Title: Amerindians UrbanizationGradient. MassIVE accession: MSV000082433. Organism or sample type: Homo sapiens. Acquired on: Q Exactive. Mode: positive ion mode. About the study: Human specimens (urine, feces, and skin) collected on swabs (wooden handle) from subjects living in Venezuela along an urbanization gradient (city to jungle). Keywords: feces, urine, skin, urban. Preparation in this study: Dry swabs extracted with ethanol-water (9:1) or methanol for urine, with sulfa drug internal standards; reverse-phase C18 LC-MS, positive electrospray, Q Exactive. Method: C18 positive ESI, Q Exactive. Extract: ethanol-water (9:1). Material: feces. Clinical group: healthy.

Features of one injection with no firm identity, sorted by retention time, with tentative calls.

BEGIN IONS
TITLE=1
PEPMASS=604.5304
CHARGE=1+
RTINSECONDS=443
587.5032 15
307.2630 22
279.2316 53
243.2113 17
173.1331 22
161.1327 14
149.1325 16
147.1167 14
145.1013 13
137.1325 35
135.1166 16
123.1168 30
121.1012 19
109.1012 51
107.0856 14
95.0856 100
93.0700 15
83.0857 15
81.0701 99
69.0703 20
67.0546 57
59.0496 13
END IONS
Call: Likely formula C38H66O4 ([M+NH4]+, ion C38H70NO4+). (p = 0.97).
Peaks: 59.0496 C3H7O+; 67.0546 C5H7+; 69.0703 C5H9+; 81.0701 C6H9+; 83.0857 C6H11+; 93.0700 C7H9+; 95.0856 C7H11+; 107.0856 C8H11+; 109.1012 C8H13+; 123.1168 C9H15+; 137.1325 C10H17+; 145.1013 C11H13+; 147.1167 C11H15+; 149.1325 C11H17+; 161.1327 C12H17+; 173.1331 C13H17+; 243.2113 C18H27+; 279.2316 C18H31O2+; 307.2630 C20H35O2+; 587.5032 C38H67O4+ (loss of NH3)

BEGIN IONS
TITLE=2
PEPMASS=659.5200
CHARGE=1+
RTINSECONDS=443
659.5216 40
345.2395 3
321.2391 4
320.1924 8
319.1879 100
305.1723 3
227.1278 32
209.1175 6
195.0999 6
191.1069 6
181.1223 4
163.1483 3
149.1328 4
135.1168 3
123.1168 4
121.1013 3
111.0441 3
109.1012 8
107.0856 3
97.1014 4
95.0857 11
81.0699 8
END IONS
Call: Likely formula C39H72O6 ([M+Na]+, ion C39H72NaO6+). A better scan would help confirm this. (p = 0.76).
Peaks: 81.0699 C6H9+; 95.0857 C7H11+; 109.1012 C8H13+; 191.1069 C12H15O2+; 195.0999 C9H16NaO3+; 209.1175 C12H17O3+; 227.1278 C12H19O4+; 319.1879 C17H28NaO4+; 659.5216 precursor
Chance of each structure for C39H72O6 [M+Na]+: CCCCCCC(O)CC=CCCCCCCCC(=O)OCCCOC(=O)CCCCCCCC=CCC(O)CCCCCC: 0.09; CCCCCCCCC1OC1CCCCCCCC(=O)OCC(C)OC(=O)CCCCCCCC1OC1CCCCCCCC: 0.04; not listed: 0.87

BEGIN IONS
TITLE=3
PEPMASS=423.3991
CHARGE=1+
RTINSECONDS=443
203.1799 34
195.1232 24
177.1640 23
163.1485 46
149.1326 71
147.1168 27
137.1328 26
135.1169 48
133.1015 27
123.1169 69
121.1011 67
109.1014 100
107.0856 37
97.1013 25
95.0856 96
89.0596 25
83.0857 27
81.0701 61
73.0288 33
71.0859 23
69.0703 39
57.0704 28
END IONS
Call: Fragments with one fitting formula: 163.1485 C12H19+, 149.1326 C11H17+, 147.1168 C11H15+, 137.1328 C10H17+, 123.1169 C9H15+, 109.1014 C8H13+, 107.0856 C8H11+, 97.1013 C7H13+, 95.0856 C7H11+, 89.0596 C4H9O2+, 83.0857 C6H11+, 81.0701 C6H9+, 73.0288 C3H5O2+, 71.0859 C5H11+, 69.0703 C5H9+, 57.0704 C4H9+. Often a marker: 89.0596 (polyethylene glycol unit); isomers are possible. Formula: undetermined. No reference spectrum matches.

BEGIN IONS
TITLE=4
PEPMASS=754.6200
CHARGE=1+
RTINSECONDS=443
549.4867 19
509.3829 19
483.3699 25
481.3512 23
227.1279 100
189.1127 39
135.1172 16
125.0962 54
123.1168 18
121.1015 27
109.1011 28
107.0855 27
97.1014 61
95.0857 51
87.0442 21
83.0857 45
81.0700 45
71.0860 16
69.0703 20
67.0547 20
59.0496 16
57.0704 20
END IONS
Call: Tentative formulas, best first: C44H84NO8+ 0.56. If right, neutral C44H83NO8, [M+H]+. If C44H84NO8+: main product ions: 549.4867 C35H65O4+, 509.3829 C30H53O6+, 483.3699 C28H51O6+, 481.3512 C28H49O6+, 227.1279 C12H19O4+, 189.1127 C9H17O4+, 125.0962 C8H13O+, 123.1168 C9H15+, 109.1011 C8H13+, 107.0855 C8H11+, 97.1014 C7H13+, 95.0857 C7H11+, 87.0442 C4H7O2+, 83.0857 C6H11+, 81.0700 C6H9+, 71.0860 C5H11+, 69.0703 C5H9+, 67.0547 C5H7+, 59.0496 C3H7O+, 57.0704 C4H9+. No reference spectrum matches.

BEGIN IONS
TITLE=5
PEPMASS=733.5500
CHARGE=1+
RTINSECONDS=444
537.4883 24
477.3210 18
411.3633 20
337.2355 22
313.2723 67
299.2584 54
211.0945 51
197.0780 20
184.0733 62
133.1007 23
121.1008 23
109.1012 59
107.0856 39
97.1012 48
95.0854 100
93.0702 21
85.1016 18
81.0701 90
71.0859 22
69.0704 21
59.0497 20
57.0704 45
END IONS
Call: Tentative composition C39H78N2O8P+. A better scan would help confirm this. (p = 0.69).
Peaks: 57.0704 C4H9+; 59.0497 C3H7O+; 69.0704 C5H9+; 71.0859 C5H11+; 81.0701 C6H9+; 85.1016 C6H13+; 93.0702 C7H9+; 95.0854 C7H11+; 97.1012 C7H13+; 107.0856 C8H11+; 109.1012 C8H13+; 184.0733 C5H15NO4P+; 299.2584 C18H35O3+; 313.2723 C19H37O3+

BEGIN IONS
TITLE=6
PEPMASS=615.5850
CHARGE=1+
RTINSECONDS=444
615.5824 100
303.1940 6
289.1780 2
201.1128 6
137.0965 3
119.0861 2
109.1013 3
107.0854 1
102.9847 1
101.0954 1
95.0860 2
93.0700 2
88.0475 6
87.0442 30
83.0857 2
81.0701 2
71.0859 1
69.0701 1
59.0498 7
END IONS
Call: Fragments with one fitting formula: 119.0861 C9H11+, 109.1013 C8H13+, 95.0860 C7H11+, 87.0442 C4H7O2+, 83.0857 C6H11+, 81.0701 C6H9+, 59.0498 C3H7O+. Tentative formulas, best first: C40H75N2O2+ 0.12. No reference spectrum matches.

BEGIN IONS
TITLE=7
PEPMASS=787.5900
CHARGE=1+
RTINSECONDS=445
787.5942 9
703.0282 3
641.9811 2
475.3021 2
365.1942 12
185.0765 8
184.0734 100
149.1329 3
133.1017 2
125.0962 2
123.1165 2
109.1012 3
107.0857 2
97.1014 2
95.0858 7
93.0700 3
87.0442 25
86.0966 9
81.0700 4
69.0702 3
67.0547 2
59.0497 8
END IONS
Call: Fragments with one fitting formula: 95.0858 C7H11+, 87.0442 C4H7O2+, 86.0966 C5H12N+, 59.0497 C3H7O+. Formula: undetermined. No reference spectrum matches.

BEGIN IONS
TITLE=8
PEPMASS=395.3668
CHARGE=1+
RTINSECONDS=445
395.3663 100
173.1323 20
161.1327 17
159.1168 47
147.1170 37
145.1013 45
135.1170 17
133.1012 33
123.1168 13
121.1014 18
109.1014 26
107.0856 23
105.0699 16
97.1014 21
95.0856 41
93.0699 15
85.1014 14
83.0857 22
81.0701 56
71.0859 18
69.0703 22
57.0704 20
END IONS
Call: Likely formula C29H50O2 ([M+H-2H2O]+, ion C29H47+). (p = 0.86).
Peaks: 57.0704 C4H9+; 69.0703 C5H9+; 71.0859 C5H11+; 81.0701 C6H9+; 83.0857 C6H11+; 85.1014 C6H13+; 93.0699 C7H9+; 95.0856 C7H11+; 97.1014 C7H13+; 105.0699 C8H9+; 107.0856 C8H11+; 109.1014 C8H13+; 123.1168 C9H15+; 145.1013 C11H13+; 147.1170 C11H15+; 159.1168 C12H15+; 161.1327 C12H17+; 173.1323 C13H17+; 395.3663 precursor

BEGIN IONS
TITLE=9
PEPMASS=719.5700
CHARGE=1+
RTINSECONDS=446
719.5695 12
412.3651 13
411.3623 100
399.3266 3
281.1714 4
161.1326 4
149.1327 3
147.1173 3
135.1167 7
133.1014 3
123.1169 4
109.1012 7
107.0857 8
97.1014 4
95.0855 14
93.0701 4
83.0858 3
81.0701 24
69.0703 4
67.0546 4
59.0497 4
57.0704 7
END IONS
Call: Likely formula C39H79N2O7P ([M+H]+, ion C39H80N2O7P+). A better scan would help confirm this. (p = 0.80).
Peaks: 57.0704 C4H9+; 81.0701 C6H9+; 93.0701 C7H9+; 95.0855 C7H11+; 107.0857 C8H11+; 109.1012 C8H13+; 123.1169 C9H15+; 719.5695 precursor

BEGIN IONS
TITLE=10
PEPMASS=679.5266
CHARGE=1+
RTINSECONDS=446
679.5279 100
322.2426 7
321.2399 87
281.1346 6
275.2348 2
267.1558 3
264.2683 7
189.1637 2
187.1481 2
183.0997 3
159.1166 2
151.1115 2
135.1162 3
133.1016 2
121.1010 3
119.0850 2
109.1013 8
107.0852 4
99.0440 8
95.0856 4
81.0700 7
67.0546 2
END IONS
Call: Tentative composition C42H72NaO5+. Another ion of the same compound would help confirm this. (p = 0.71).
Peaks: 81.0700 C6H9+; 95.0856 C7H11+; 99.0440 C5H7O2+; 107.0852 C8H11+; 109.1013 C8H13+; 321.2399 C18H34NaO3+; 679.5279 precursor

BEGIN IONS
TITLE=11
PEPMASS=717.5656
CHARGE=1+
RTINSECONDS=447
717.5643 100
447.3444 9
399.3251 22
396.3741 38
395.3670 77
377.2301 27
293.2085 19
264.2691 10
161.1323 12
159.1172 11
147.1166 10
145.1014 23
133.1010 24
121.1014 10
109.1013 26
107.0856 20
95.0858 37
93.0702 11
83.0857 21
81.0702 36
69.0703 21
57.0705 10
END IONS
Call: Tentative formulas, best first: C44H77O7+ 0.62. If right, neutral C44H76O7, [M+H]+. If C44H77O7+: main product ions: 447.3444 C28H47O4+, 399.3251 C27H43O2+, 395.3670 C29H47+, 377.2301 C22H33O5+, 161.1323 C12H17+, 159.1172 C12H15+, 147.1166 C11H15+, 145.1014 C11H13+, 109.1013 C8H13+, 107.0856 C8H11+, 95.0858 C7H11+, 93.0702 C7H9+, 83.0857 C6H11+, 81.0702 C6H9+, 69.0703 C5H9+, 57.0705 C4H9+. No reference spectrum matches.

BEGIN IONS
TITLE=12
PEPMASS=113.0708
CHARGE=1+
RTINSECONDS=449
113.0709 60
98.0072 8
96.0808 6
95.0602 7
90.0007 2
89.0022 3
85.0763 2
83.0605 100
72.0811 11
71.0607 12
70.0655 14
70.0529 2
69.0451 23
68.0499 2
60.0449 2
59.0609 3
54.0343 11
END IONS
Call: Likely formula C5H8N2O ([M+H]+, ion C5H9N2O+). (p = 0.76).
Peaks: 54.0343 C3H4N+ (loss of C2H5NO); 69.0451 C3H5N2+ (loss of C2H4O); 70.0655 C4H8N+ (loss of HNCO); 71.0607 C3H7N2+ (loss of C2H2O); 83.0605 C4H7N2+ (loss of CH2O); 95.0602 C5H7N2+ (loss of H2O); 113.0709 precursor

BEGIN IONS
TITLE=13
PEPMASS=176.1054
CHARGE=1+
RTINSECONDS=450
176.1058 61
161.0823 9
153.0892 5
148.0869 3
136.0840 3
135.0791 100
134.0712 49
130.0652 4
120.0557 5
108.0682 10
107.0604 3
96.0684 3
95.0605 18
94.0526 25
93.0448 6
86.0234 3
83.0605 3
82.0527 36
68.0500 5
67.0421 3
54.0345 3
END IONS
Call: Tentative composition C11H14NO+. This spectrum alone may not be enough to confirm it.

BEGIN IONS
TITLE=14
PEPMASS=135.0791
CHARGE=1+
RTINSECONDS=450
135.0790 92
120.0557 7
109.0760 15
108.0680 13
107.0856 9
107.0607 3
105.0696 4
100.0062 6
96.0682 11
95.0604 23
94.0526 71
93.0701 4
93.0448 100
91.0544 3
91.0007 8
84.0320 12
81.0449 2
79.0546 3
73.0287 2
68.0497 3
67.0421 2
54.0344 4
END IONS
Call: Mass differences fit HCN to 108.0680. Fragments with one fitting formula: 107.0856 C8H11+, 95.0604 C5H7N2+, 93.0448 C5H5N2+. Formula: undetermined. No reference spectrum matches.

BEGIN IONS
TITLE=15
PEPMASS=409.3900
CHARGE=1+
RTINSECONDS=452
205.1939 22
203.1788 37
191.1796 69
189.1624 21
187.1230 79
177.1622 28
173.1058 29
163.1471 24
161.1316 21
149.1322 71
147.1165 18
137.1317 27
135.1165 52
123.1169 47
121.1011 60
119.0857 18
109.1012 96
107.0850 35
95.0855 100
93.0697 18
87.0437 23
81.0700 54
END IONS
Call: Fragments with one fitting formula: 149.1322 C11H17+, 147.1165 C11H15+, 123.1169 C9H15+, 119.0857 C9H11+, 109.1012 C8H13+, 107.0850 C8H11+, 95.0855 C7H11+, 93.0697 C7H9+, 87.0437 C4H7O2+, 81.0700 C6H9+. Formula: undetermined. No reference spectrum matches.

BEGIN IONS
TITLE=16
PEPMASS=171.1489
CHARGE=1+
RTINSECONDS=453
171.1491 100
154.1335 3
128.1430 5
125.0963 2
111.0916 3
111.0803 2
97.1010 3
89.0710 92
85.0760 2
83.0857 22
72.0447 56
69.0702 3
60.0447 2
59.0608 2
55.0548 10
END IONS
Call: Likely formula C9H18N2O ([M+H]+, ion C9H19N2O+). (p = 0.90).
Peaks: 55.0548 C4H7+; 72.0447 C3H6NO+ (loss of C6H13N); 83.0857 C6H11+ (loss of C3H8N2O); 89.0710 C3H9N2O+ (loss of C6H10); 128.1430 C8H18N+ (loss of HNCO); 171.1491 precursor
Chance of each structure for C9H18N2O [M+H]+: 3-Cyclohexyl-1,1-dimethylurea, CN(C)C(=O)NC1CCCCC1: 0.28; not listed: 0.72

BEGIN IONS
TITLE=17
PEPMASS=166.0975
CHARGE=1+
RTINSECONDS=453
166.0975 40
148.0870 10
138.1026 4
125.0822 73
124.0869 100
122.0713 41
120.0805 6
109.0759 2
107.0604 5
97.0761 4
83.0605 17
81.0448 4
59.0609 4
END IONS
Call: Likely formula C8H11N3O ([M+H]+, ion C8H12N3O+). (p = 0.88).
Peaks: 59.0609 C2H7N2+; 83.0605 C4H7N2+ (loss of C4H5NO); 107.0604 C6H7N2+ (loss of C2H5NO); 122.0713 C6H8N3+ (loss of C2H4O); 124.0869 C6H10N3+ (loss of C2H2O); 148.0870 C8H10N3+ (loss of H2O); 166.0975 precursor
Chance of each structure for C8H11N3O [M+H]+: N-[(2-methylpyrimidin-4-yl)methyl]acetamide, CC(=O)NCc1ccnc(C)n1: 0.05; CC(=O)Cc1cnc(C)nc1N (in silico): 0.05; Cc1ncc(CCC=O)c(N)n1 (in silico): 0.03; not listed: 0.87

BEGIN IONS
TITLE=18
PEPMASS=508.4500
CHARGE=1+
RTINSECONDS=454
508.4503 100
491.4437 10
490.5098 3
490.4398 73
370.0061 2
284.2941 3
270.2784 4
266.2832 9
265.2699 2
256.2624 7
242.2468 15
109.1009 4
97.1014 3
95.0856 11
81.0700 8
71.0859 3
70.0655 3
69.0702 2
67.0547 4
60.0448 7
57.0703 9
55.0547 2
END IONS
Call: Mass differences fit H2O to 490.4398. Tentative formulas, best first: C35H58NO+ 0.84; C30H58N3O3+ 0.13. If right, neutral C35H57NO, [M+H]+. If C35H58NO+: fragments: 490.4398 C35H56N+, 284.2941 C18H38NO+, 270.2784 C17H36NO+, 266.2832 C18H36N+, 256.2624 C16H34NO+, 242.2468 C15H32NO+, 109.1009 C8H13+, 95.0856 C7H11+, 81.0700 C6H9+, 71.0859 C5H11+, 67.0547 C5H7+, 60.0448 C2H6NO+, 57.0703 C4H9+. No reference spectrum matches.

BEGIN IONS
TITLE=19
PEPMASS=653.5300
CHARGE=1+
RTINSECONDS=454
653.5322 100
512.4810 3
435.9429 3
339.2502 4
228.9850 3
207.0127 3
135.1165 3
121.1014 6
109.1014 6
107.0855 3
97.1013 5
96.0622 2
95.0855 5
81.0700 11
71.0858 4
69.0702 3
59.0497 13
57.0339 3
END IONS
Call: Tentative composition C46H69O2+. (p = 0.65).
Peaks: 57.0339 C3H5O+; 59.0497 C3H7O+; 69.0702 C5H9+; 71.0858 C5H11+; 81.0700 C6H9+; 95.0855 C7H11+; 97.1013 C7H13+; 107.0855 C8H11+; 109.1014 C8H13+; 653.5322 precursor
Chance of each structure for C46H68O2 [M+H]+: CC(C)=CCCC(C)=CCCC(C)=CCCC(C)=CCCC(C)=CCCC(C)=CCCC(C)=CCCC(C)=CCC1=CC(=O)C=CC1=O: 0.29; not listed: 0.71

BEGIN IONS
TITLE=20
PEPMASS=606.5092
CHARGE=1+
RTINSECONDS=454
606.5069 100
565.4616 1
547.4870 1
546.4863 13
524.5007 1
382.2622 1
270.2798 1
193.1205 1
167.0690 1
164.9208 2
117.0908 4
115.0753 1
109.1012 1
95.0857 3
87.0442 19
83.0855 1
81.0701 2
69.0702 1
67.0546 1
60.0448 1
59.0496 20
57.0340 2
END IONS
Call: Tentative composition C35H69NNaO5+. (p = 0.74).
Peaks: 57.0340 C3H5O+; 59.0496 C3H7O+; 60.0448 C2H6NO+; 67.0546 C5H7+; 69.0702 C5H9+; 81.0701 C6H9+; 87.0442 C4H7O2+; 95.0857 C7H11+; 109.1012 C8H13+; 115.0753 C6H11O2+; 117.0908 C6H13O2+; 167.0690 C7H12NaO3+; 193.1205 C10H18NaO2+; 270.2798 C17H36NO+; 524.5007 C33H66NO3+ (loss of C2H3NaO2); 546.4863 C33H65NNaO3+ (loss of C2H4O2); 606.5069 precursor

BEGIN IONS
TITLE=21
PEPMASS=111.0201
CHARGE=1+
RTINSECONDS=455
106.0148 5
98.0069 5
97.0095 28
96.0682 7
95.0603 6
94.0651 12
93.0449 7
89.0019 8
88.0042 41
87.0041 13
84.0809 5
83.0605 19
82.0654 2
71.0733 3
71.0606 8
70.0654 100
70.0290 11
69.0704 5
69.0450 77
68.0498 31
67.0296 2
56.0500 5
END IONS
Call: Formula: undetermined. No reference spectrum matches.

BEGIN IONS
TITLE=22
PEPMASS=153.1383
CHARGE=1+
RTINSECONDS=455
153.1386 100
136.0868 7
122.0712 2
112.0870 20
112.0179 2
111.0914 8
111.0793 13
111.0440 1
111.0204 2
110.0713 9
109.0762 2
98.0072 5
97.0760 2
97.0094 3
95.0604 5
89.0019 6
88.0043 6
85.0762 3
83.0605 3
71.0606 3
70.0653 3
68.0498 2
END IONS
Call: The ion is C9H17N2+. A better scan would help confirm this.
